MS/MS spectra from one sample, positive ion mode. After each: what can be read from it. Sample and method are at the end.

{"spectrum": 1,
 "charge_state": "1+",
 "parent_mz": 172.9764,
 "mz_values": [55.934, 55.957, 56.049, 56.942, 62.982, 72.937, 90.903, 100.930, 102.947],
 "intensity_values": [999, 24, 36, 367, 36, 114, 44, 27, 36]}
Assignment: Likely inorganic or metal-containing ion. tR 6.6 min.

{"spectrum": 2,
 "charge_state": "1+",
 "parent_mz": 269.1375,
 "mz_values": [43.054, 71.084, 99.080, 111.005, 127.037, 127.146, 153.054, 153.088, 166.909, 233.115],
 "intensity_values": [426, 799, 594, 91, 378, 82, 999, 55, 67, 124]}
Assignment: Best ion formula, uncertain: C14H21O5+. tR 6.6 min.
Fragment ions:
153.054 C8H9O3+
99.080 C6H11O+
71.084 C5H11+
43.054 C3H7+

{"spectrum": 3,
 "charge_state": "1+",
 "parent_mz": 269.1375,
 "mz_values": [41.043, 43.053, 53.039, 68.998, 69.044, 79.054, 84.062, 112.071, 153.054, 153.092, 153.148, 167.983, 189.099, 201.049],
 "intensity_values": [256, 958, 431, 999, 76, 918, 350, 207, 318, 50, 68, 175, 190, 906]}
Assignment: Best ion formula, uncertain: C14H21O5+. tR 6.6 min.
Fragment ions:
153.054 C8H9O3+
79.054 C6H7+
68.998 C3HO2+
53.039 C4H5+
43.053 C3H7+

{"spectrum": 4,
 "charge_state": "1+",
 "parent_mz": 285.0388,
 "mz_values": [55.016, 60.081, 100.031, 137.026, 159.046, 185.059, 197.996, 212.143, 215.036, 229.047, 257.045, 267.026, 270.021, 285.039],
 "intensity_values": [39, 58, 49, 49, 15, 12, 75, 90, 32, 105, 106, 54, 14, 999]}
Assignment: Best ion formula, uncertain: C15H9O6+. tR 6.6 min.

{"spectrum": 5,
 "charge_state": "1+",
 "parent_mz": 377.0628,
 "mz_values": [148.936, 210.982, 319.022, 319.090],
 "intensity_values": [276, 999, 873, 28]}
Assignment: Best ion formula, uncertain: C19H14NaO7+. This scan alone may not settle the call. Some main peaks are unassigned, so the spectrum may be mixed. tR 6.7 min.

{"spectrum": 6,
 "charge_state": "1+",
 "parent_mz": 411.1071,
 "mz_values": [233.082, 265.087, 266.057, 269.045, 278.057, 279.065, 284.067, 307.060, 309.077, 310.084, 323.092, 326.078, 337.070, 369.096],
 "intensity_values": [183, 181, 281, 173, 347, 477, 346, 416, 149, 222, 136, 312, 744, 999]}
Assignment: [M+H]+ of C22H18O8; a weak lead is Desertorin A, COc1cc(=O)oc2cc(O)c(-c3c(O)cc(C)c4c(OC)cc(=O)oc34)c(C)c12 or something close to it. tR 6.8 min.
Fragment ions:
369.096 C20H17O7+
337.070 C19H13O6+
326.078 C18H14O6+•
323.092 C19H15O5+
310.084 C18H14O5+•
309.077 C18H13O5+
307.060 C18H11O5+
284.067 C16H12O5+•
279.065 C17H11O4+
278.057 C17H10O4+•
269.045 C15H9O5+
266.057 C16H10O4+•
265.087 C17H13O3+
233.082 C13H13O4+

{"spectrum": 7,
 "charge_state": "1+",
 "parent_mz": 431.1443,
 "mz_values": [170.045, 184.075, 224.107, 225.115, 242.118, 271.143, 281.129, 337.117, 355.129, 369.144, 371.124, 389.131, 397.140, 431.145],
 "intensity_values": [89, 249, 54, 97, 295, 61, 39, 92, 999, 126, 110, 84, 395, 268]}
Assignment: Ion C21H23N2O8+, likely [M+H]+ of C21H22N2O8; structure open. tR 6.8 min.
Fragment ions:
431.145 C21H23N2O8+ (precursor)
389.131 C19H21N2O7+
371.124 C19H19N2O6+
369.144 C20H21N2O5+
355.129 C19H19N2O5+
337.117 C19H17N2O4+
271.143 C16H19N2O2+
242.118 C15H16NO2+
224.107 C15H14NO+
184.075 C12H10NO+
170.045 C7H8NO4+

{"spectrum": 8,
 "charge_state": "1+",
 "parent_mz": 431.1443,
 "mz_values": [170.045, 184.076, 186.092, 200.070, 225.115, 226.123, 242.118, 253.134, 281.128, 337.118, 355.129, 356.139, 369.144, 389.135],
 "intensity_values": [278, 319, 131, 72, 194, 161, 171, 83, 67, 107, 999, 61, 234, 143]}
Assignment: Neutral losses: C2H2O to 389.135. Formula candidates: C21H23N2O8+ (score 0.37, explains 97%). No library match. tR 6.8 min.

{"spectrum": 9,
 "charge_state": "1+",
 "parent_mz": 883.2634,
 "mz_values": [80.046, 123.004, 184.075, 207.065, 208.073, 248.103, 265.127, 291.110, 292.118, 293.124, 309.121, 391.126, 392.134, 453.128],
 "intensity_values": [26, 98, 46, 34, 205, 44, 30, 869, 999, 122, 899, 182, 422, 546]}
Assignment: Best ion formula, uncertain: C42H44N4NaO16+. tR 6.8 min.
Fragment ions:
292.118 C15H18NO5+
208.073 C12H11NNaO+
184.075 C12H10NO+

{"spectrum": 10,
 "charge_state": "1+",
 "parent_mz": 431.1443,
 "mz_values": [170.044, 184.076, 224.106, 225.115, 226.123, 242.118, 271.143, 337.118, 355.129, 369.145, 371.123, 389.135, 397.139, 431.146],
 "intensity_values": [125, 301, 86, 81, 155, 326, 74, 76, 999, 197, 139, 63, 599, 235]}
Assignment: Neutral losses: C2H4O2 to 371.123. Formula candidates: C21H23N2O8+ (score 0.58, explains 98%). If right, neutral C21H22N2O8, [M+H]+. Under C21H23N2O8+: peaks explained: 389.135 C19H21N2O7+, 371.123 C19H19N2O6+, 369.145 C20H21N2O5+, 355.129 C19H19N2O5+, 337.118 C19H17N2O4+, 271.143 C16H19N2O2+, 242.118 C15H16NO2+, 226.123 C15H16NO+, 224.106 C15H14NO+, 184.076 C12H10NO+, 170.044 C7H8NO4+. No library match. tR 6.8 min.

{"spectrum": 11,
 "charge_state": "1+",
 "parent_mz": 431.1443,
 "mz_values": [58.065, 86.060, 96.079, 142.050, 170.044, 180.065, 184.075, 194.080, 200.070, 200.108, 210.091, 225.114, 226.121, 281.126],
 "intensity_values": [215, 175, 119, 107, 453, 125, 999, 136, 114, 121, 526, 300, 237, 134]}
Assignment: Fragments with one fitting formula: 142.050 C6H8NO3+, 86.060 C4H8NO+, 58.065 C3H8N+. Formula candidates: C21H23N2O8+ (score 0.36, explains 97%). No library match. tR 6.8 min.

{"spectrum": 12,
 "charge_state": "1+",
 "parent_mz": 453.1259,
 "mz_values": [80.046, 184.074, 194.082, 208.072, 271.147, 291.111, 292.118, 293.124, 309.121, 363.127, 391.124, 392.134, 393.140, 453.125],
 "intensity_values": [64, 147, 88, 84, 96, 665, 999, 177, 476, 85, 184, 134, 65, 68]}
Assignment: Ion C21H22N2NaO8+, likely [M+Na]+ of C21H22N2O8; structure open. This ion alone may not settle the call. tR 6.8 min.
Fragment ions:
453.125 C21H22N2NaO8+ (precursor)
391.124 C20H20N2NaO5+
292.118 C15H18NO5+
208.072 C12H11NNaO+
184.074 C12H10NO+
80.046 C3H7NNa+

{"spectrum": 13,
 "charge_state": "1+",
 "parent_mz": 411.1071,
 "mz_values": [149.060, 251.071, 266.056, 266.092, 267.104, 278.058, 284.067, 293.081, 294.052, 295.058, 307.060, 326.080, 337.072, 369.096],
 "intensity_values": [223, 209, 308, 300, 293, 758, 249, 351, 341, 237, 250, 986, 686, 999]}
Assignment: Ion C22H19O8+, likely [M+H]+ of C22H18O8; structure open. tR 6.8 min.
Possible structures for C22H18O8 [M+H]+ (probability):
14% Isokotanin C, COc1cc(=O)oc2cc(O)c(-c3c(O)cc4oc(=O)cc(OC)c4c3C)c(C)c12
4% Desertorin A, COc1cc(=O)oc2cc(O)c(-c3c(O)cc(C)c4c(OC)cc(=O)oc34)c(C)c12
82% none of these
Fragment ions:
369.096 C20H17O7+
326.080 C18H14O6+•
307.060 C18H11O5+
295.058 C17H11O5+
294.052 C17H10O5+•
293.081 C18H13O4+
284.067 C16H12O5+•
278.058 C17H10O4+•
266.092 C17H14O3+•
266.056 C16H10O4+•
251.071 C16H11O3+
149.060 C9H9O2+

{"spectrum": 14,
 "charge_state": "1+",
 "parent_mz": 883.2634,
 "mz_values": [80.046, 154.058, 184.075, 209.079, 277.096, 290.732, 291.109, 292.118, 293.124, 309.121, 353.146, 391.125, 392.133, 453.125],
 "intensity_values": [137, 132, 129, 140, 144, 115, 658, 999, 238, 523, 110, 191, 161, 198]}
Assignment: Best ion formula, uncertain: C42H44N4NaO16+. tR 6.9 min.
Fragment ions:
292.118 C15H18NO5+
184.075 C12H10NO+
154.058 C4H9N3NaO2+

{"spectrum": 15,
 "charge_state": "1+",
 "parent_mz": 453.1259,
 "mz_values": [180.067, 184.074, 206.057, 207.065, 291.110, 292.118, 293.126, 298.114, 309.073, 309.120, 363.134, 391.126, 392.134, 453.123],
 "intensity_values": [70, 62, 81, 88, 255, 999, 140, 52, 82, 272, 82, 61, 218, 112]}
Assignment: Ion C21H22N2NaO8+, likely [M+Na]+ of C21H22N2O8; structure open. This ion alone may not settle the call. tR 6.9 min.
Fragment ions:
453.123 C21H22N2NaO8+ (precursor)
391.126 C20H20N2NaO5+
309.120 C16H18N2NaO3+
292.118 C15H18NO5+
291.110 C16H16N2NaO2+
207.065 C11H11O4+
206.057 C12H9NNaO+
184.074 C12H10NO+

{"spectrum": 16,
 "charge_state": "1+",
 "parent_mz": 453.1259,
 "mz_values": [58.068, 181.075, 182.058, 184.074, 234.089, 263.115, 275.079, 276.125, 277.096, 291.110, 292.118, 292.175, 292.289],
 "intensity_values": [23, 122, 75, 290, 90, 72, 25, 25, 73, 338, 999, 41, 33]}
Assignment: Ion C21H22N2NaO8+, likely [M+Na]+ of C21H22N2O8; structure open. This ion alone may not settle the call. tR 6.9 min.
Fragment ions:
292.118 C15H18NO5+
291.110 C16H16N2NaO2+
182.058 C12H8NO+
181.075 C12H9N2+

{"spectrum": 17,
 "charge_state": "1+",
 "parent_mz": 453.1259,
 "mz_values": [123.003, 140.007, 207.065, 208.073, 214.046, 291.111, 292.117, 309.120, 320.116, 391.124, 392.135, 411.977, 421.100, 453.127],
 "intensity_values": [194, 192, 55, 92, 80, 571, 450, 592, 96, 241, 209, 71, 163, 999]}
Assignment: Ion C21H22N2NaO8+, likely [M+Na]+ of C21H22N2O8; structure open. This ion alone may not settle the call. tR 6.9 min.
Fragment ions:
453.127 C21H22N2NaO8+ (precursor)
421.100 C20H18N2NaO7+
391.124 C20H20N2NaO5+
320.116 C19H16N2O3+•
292.117 C15H18NO5+
214.046 C10H9NNaO3+
208.073 C12H11NNaO+
207.065 C11H11O4+

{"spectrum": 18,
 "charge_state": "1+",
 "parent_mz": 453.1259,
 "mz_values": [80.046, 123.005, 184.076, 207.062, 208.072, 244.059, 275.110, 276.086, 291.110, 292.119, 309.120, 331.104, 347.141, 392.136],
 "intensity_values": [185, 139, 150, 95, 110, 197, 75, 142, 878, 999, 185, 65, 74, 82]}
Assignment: Ion C21H22N2NaO8+, likely [M+Na]+ of C21H22N2O8; structure open. This ion alone may not settle the call. tR 6.9 min.
Fragment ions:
331.104 C18H16N2NaO3+
292.119 C15H18NO5+
276.086 C14H14NO5+
244.059 C13H10NO4+
208.072 C12H11NNaO+
207.062 C9H12NaO4+
123.005 C4H4NaO3+
80.046 C3H7NNa+

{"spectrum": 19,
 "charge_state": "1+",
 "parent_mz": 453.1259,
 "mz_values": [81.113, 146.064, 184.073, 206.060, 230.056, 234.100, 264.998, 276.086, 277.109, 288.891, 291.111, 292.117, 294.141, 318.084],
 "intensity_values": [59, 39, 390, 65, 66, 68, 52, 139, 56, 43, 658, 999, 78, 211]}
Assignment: Formula candidates: C16H26N2O11P+ (score 0.13, explains 80%). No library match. tR 6.9 min.

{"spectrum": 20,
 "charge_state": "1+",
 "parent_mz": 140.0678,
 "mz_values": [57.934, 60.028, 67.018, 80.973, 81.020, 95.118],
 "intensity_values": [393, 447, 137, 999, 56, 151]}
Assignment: Best ion formula, uncertain: C5H11NNaO2+. This scan alone may not settle the call. Some main peaks are unassigned, so the spectrum may be mixed. tR 6.9 min.

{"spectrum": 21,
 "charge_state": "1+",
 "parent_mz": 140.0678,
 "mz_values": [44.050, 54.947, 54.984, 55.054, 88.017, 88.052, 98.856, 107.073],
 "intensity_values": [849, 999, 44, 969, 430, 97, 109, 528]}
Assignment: Best ion formula, uncertain: C5H11NNaO2+. This scan alone may not settle the call. tR 6.9 min.

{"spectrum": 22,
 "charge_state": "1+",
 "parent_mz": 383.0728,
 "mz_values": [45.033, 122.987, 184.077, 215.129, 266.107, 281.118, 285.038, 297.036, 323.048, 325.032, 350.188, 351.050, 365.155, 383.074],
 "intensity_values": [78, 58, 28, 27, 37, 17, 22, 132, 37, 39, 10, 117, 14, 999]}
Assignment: Best ion formula, uncertain: C18H16NaO8+. tR 7.0 min.

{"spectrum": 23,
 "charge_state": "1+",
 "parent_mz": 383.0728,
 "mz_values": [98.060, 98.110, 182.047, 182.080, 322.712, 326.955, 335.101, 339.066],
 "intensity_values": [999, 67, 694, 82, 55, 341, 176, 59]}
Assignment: Best ion formula, uncertain: C18H16NaO8+. This scan alone may not settle the call. Some main peaks are unassigned, so the spectrum may be mixed. tR 7.0 min.

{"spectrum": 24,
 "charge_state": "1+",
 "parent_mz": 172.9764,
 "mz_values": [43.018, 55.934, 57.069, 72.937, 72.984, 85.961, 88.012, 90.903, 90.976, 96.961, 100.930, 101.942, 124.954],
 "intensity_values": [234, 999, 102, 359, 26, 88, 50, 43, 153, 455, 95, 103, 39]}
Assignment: Likely inorganic or metal-containing ion. tR 7.0 min.

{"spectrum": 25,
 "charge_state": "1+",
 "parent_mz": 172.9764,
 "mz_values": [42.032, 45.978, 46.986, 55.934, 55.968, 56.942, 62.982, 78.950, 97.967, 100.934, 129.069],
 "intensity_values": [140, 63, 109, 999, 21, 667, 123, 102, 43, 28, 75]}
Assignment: Likely inorganic or metal-containing ion. tR 7.0 min.

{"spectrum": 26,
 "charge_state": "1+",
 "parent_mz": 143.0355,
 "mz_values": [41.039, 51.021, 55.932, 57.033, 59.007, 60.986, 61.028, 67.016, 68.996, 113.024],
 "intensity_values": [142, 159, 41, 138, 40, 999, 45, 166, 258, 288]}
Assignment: Neutral losses: CH2O to 113.024. Fragments with one fitting formula: 41.039 C3H5+. No confident formula. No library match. tR 7.0 min.

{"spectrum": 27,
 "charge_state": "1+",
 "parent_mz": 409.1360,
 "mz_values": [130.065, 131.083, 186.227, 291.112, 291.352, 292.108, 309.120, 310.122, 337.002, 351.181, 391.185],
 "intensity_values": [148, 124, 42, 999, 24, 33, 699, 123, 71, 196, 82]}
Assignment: Ion C20H22N2NaO6+, likely [M+Na]+ of C20H22N2O6; structure open. This ion alone may not settle the call. tR 7.0 min.
Fragment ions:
130.065 C9H8N+

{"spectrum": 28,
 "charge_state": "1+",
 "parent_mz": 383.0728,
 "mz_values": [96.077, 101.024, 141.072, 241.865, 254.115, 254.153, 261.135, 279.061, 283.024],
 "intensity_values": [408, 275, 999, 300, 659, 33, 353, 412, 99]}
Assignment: Best ion formula, uncertain: C18H16NaO8+. This scan alone may not settle the call. Some main peaks are unassigned, so the spectrum may be mixed. tR 7.0 min.

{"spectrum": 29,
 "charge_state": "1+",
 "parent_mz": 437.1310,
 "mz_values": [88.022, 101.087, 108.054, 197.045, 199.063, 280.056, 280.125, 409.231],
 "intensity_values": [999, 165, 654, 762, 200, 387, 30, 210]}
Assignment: Best ion formula, uncertain: C21H22N2NaO7+. This ion alone may not settle the call. tR 7.0 min.
Fragment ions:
280.056 C14H11NNaO4+
199.063 C12H9NO2+•
197.045 C9H9O5+

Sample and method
Organism or sample type: Aspergillus section Flavi
Instrument: Agilent Quadrupole Time-of-Flight LC/MS
Medium: Czapek yeast agar (CYA)
Extract: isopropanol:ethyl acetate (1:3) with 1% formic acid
Time: 7 days
Material: agar culture plugs
Study: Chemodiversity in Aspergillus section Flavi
